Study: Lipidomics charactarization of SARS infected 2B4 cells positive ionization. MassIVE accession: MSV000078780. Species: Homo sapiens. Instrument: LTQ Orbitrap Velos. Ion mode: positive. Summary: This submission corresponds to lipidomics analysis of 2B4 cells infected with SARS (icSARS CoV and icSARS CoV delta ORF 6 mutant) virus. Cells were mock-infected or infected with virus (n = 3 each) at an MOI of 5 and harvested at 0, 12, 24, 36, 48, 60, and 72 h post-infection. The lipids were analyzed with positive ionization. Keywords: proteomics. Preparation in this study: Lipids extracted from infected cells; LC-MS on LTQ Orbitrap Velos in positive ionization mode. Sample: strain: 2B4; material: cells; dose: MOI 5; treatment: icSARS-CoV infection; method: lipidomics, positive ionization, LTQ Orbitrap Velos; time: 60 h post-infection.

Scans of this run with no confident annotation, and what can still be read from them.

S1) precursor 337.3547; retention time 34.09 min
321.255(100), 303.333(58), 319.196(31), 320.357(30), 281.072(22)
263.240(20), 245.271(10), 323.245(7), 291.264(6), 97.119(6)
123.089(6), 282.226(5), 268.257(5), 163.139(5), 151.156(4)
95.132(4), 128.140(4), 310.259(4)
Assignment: Ion formula probably C22H45N2+. This scan alone may not settle the call. Some main peaks are unassigned, so the spectrum may be mixed.

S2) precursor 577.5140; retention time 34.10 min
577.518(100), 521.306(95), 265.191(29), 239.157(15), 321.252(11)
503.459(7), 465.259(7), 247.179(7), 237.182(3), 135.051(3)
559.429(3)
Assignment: Ion formula probably C37H69O4+. This scan alone may not settle the call. Some main peaks are unassigned, so the spectrum may be mixed.

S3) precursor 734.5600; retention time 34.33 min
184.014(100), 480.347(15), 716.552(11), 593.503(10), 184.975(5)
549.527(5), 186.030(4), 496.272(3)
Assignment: Mass differences fit H2O to 716.552. Tentative formulas, best first: C49H72N3O2+ (score 0.41, explains 78%). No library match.

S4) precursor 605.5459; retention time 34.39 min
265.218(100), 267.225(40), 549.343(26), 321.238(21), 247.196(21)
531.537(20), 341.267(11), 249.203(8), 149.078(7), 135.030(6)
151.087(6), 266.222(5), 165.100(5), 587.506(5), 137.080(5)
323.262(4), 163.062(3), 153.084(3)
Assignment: The ion is C39H73O4+. This scan alone may not settle the call.

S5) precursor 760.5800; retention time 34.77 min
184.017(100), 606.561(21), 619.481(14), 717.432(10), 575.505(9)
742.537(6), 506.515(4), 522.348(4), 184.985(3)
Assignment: Tentatively the lipid PC 34:1 (C42H83NO8P, [M]+). This scan alone may not settle the call.
Annotated peaks: m/z 184.017 C7H7NO3P+ | m/z 575.505 C37H67O4+ | m/z 606.561 C35H77NO4P+

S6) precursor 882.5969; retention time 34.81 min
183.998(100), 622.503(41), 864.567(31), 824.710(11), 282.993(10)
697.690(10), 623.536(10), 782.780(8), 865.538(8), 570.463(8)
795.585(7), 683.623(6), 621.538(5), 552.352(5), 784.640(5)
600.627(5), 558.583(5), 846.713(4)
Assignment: Tentatively the lipid PC 44:10 (C52H84NO8P, [M+H]+). This scan alone may not settle the call.
Annotated peaks: m/z 183.998 C3H7NO6P+

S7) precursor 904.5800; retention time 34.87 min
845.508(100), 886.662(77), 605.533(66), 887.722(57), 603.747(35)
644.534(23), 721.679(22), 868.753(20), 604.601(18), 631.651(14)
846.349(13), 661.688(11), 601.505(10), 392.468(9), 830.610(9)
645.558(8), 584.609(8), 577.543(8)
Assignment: Ion formula probably C47H87NO13P+. This scan alone may not settle the call.

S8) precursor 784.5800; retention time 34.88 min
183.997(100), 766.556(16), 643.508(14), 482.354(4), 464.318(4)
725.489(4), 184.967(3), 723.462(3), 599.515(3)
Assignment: Ion formula probably C44H83NO8P+. Some main peaks are unassigned, so the spectrum may be mixed.

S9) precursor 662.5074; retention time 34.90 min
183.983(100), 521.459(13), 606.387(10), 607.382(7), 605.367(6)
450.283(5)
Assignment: Ion formula probably C36H73NO7P+. This scan alone may not settle the call. Some main peaks are unassigned, so the spectrum may be mixed.

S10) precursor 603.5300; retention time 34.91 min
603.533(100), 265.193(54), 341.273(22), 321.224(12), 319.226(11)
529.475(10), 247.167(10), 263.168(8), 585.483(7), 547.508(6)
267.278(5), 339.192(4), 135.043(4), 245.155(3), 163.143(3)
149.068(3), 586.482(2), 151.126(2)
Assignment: C39H71O4+; most likely C39H72O5 as [M+H-H2O]+. No structure assigned. This scan alone may not settle the call.
Annotated peaks: m/z 135.043 C8H7O2+ | m/z 245.155 C16H21O2+ | m/z 247.167 C16H23O2+ | m/z 265.193 C20H25+ | m/z 319.226 C20H31O3+ | m/z 547.508 C36H67O3+ (loss of C3H4O) | m/z 603.533 C39H71O4+ precursor

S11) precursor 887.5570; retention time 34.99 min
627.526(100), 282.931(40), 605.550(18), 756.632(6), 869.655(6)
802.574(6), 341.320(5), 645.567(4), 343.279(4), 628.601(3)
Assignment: C45H85NaO13P+; most likely C45H85O13P as [M+Na]+. No structure assigned. Class: Glycerophospholipids. This scan alone may not settle the call.

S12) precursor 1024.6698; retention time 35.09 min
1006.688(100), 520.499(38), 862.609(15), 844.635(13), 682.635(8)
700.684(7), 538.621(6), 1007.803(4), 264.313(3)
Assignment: Ion formula probably C52H98NO18+. Some main peaks are unassigned, so the spectrum may be mixed.

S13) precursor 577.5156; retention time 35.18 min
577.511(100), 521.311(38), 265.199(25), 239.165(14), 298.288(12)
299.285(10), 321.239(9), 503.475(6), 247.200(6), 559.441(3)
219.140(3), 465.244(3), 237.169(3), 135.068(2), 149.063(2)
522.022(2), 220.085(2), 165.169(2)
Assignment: The ion is C37H69O4+. This scan alone may not settle the call.

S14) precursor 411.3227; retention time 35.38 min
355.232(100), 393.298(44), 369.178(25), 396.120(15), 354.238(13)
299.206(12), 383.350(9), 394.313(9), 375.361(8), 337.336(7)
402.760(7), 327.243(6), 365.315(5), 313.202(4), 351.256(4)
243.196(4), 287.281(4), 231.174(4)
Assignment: Ion formula probably C28H43O2+. This scan alone may not settle the call.

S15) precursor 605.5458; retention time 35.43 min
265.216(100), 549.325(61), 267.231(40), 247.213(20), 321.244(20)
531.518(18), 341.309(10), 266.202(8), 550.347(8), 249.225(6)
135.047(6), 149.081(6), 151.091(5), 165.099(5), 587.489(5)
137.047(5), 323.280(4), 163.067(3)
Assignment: C39H73O4+; most likely C39H74O5 as [M+H-H2O]+. No structure assigned. Class: Glycerolipids. This scan alone may not settle the call.
Annotated peaks: m/z 149.081 C6H13O4+ | m/z 265.216 C17H29O2+ | m/z 267.231 C17H31O2+ | m/z 321.244 C20H33O3+
